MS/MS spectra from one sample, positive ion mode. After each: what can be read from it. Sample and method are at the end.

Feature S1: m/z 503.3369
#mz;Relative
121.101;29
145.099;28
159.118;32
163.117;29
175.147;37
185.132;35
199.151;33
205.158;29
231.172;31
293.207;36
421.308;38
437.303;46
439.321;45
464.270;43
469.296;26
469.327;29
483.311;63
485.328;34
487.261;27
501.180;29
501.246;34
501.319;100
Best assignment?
Mass differences fit H2O to 485.328, CH2O2 + H2O to 439.321. Main product ions: 485.328 C30H45O5+, 439.321 C29H43O3+, 185.132 C14H17+, 159.118 C12H15+. Tentative composition C30H47O6+. Retention time: 4.6 min.

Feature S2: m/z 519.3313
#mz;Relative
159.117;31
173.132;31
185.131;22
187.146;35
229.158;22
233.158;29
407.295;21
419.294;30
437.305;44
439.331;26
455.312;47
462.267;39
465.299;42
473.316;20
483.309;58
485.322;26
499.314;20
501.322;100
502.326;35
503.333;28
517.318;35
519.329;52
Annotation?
Mass differences fit H2O to 501.322, 3 H2O to 465.299. Low-mass fragments fit 159.117 C12H15+. Retention time: 4.6 min.

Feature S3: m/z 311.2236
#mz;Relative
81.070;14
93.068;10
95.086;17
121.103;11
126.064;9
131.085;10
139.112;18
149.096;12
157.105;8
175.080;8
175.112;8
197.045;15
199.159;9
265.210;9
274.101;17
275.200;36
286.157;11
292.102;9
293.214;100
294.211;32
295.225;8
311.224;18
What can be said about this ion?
Mass differences fit H2O to 293.214. Likely formula C18H30O4 ([M+H]+, ion C18H31O4+). This scan alone may not settle the call. Retention time: 4.6 min.

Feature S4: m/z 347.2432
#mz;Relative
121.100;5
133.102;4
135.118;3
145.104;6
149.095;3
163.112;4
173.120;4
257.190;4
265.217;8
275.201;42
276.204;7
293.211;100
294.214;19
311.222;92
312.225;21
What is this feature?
Mass differences fit 2 H2O to 311.222, 3 H2O to 293.211. Peaks explained: 311.222 C18H31O4+, 293.211 C18H29O3+. Likely formula C18H34O6 ([M+H]+, ion C18H35O6+). Retention time: 4.7 min.
Possible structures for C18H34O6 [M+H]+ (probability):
  Phloionic acid, O=C(O)CCCCCCCC(O)C(O)CCCCCCCC(=O)O, p=0.30
  something else, p=0.70

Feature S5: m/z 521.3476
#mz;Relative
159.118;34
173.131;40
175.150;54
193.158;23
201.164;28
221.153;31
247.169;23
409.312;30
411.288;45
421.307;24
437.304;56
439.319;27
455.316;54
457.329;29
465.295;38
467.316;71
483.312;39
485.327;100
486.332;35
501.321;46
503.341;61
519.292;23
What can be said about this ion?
Mass differences fit H2O to 503.341, 2 H2O to 485.327, 3 H2O to 467.316. Low-mass fragments fit 159.118 C12H15+. Retention time: 4.7 min.

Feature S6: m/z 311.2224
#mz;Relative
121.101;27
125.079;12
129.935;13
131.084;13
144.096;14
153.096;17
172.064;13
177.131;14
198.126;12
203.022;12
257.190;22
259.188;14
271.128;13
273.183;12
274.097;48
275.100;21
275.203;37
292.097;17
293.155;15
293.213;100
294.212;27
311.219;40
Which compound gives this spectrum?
Mass differences fit H2O to 293.213, 2 H2O to 275.203, 3 H2O to 257.190. Peaks explained: 293.213 C18H29O3+, 275.203 C18H27O2+, 257.190 C18H25O+. Ion formula C18H31O4+; adduct and structure open. May be an in-source fragment. Some main peaks are unassigned, so the spectrum may be mixed. Retention time: 4.7 min.

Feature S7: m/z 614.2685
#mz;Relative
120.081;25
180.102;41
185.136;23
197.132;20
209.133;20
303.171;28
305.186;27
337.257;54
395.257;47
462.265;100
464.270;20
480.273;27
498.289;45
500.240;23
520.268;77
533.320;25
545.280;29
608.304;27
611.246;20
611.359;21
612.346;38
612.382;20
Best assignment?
Tentative composition C26H48NO11S2+. This ion alone may not settle the call. Retention time: 4.7 min.

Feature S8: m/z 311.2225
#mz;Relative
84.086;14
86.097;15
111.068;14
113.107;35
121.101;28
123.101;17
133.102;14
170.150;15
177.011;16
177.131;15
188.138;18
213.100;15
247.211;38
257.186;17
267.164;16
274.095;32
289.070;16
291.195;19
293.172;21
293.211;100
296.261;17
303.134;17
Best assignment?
Low-mass fragments fit 133.102 C10H13+, 113.107 C6H13N2+, 86.097 C5H12N+. Retention time: 4.7 min.

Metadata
Source: Mus musculus
Acquired on: maXis
Preparation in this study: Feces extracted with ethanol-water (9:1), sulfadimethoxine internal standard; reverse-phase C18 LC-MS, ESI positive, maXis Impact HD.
This injection: material: feces; method: reverse phase C18, ESI positive, maXis Impact HD; treatment: normal chow diet; time: 5 months; extract: ethanol-water (9:1); strain: FVB; health: FVB none; antibiotics: none
Project: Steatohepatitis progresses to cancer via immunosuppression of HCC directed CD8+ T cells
